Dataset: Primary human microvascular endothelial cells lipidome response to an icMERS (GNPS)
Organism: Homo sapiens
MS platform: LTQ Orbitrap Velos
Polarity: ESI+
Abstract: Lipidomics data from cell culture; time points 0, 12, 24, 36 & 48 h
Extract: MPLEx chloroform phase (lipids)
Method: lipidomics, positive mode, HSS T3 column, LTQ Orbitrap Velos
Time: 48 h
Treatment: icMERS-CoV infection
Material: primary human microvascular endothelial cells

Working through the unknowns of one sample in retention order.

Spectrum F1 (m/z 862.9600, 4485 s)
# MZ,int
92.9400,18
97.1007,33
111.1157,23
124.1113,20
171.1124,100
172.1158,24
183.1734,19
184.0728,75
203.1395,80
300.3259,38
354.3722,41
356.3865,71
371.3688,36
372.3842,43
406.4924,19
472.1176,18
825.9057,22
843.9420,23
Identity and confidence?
Small ions: 124.1113 C8H14N+, 111.1157 C8H15+, 97.1007 C7H13+.

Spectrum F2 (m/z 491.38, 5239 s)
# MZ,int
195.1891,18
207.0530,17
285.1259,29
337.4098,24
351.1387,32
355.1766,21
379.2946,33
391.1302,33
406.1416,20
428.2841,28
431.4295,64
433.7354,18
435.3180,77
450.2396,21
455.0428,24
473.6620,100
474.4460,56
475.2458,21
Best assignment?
No confident match or formula.

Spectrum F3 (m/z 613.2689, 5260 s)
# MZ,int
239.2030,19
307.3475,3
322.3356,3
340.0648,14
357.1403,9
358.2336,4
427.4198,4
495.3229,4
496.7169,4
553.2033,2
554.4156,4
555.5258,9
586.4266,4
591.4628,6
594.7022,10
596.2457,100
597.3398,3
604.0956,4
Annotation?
Unassigned.
